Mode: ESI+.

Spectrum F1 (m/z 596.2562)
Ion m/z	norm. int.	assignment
70.0655	11	C4H8N+
81.0700	11	C6H9+
93.0698	13	C7H9+
95.0856	15	C7H11+
107.0854	13	C8H11+
109.1012	10	C8H13+
121.1009	12
126.0219	96	C2H8NO3S+
145.1010	12	C11H13+
147.1166	10	C11H15+
148.0753	11	C9H10NO+
157.1011	11	C12H13+
159.1173	16	C12H15+
161.1327	13	C12H17+
175.1485	10	C13H19+
185.1330	10	C14H17+
191.0703	13	C11H11O3+
199.1482	19	C15H19+
201.1637	13	C15H21+
208.0642	34	C7H14NO4S+
209.1324	29	C16H17+
211.1481	12	C16H19+
213.1635	16	C16H21+
227.1438	26	C16H19O+
227.1798	11	C17H23+
281.1272	13
297.1231	31
301.1067	10
319.2416	32	C24H31+
320.2443	11
337.2518	73	C24H33O+
338.2531	17
462.2675	100
463.2711	34
464.2822	70	C22H42NO9+
480.2774	15	C22H42NO10+
ID: [M+H]+ of C26H45NO10S2; a weak lead is 3-Sulfocholyltaurine, CC(CCC(=O)NCCS(=O)(=O)O)C1CCC2C3C(O)CC4CC(OS(=O)(=O)O)CCC4(C)C3CC(O)C12C or something close to it. (p = 0.52). Elutes at 3.7 min.
Structure candidates for C26H45NO10S2 [M+H]+, most likely first: 0.17 3-Sulfocholyltaurine, CC(CCC(=O)NCCS(=O)(=O)O)C1CCC2C3C(O)CC4CC(OS(=O)(=O)O)CCC4(C)C3CC(O)C12C; 0.09 CC(CCC(=O)NCCS(=O)(=O)O)C1CCC2C3C(OS(=O)(=O)O)CC4CC(O)CCC4(C)C3CC(O)C12C; 0.05 CC(CCC(=O)NCCS(=O)(=O)O)C1CCC2C3C(OS(=O)(=O)O)C(O)C4CC(O)CCC4(C)C3CCC12C; 0.69 something else

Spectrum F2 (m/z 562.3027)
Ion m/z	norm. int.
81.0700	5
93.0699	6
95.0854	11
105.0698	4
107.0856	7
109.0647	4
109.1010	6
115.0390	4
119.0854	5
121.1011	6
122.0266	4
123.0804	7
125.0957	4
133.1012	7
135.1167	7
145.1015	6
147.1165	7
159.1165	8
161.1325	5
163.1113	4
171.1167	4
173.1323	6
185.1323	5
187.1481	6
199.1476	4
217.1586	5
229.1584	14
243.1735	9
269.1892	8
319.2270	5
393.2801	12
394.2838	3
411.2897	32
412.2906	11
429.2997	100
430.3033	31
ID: C27H48NO9S+; most likely C27H44O9S as [M+NH4]+. No structure assigned. Elutes at 3.7 min.

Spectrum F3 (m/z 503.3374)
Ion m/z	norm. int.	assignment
81.0700	18	C6H9+
93.0698	16	C7H9+
95.0855	32	C7H11+
104.1069	24
105.0699	18	C8H9+
107.0855	24	C8H11+
109.1011	20	C8H13+
119.0855	30	C9H11+
121.1011	26
131.0855	12	C10H11+
133.1011	30
135.1166	16	C10H15+
145.1012	28	C11H13+
147.1168	25	C11H15+
149.1325	45	C11H17+
157.1012	18	C12H13+
159.1168	48	C12H15+
161.1325	31	C12H17+
171.1169	14	C13H15+
173.1323	31	C13H17+
175.1480	25	C13H19+
177.1638	14	C13H21+
183.1169	12	C14H15+
185.1324	15	C14H17+
187.1481	32	C14H19+
189.1636	43	C14H21+
199.1481	11	C15H19+
201.1637	16	C15H21+
207.1743	39	C14H23O+
213.1636	12	C16H21+
217.1583	13	C15H21O+
219.1382	11	C14H19O2+
335.2365	15
353.2475	45	C24H33O2+
371.2581	100	C24H35O3+
424.3052	23
ID: Ion formula C30H47O6+; adduct and structure open. This scan alone may not settle the call. (p = 0.94). Elutes at 3.7 min.

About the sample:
Source: Mus musculus
Mass spectrometer: Q Exactive
Preparation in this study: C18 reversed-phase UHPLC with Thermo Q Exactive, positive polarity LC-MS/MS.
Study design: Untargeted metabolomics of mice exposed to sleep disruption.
Treatment: sleep disruption (group not specified)
Method: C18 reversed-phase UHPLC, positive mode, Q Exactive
Strain: C57BL/6N
Study: ONR MouseStudy
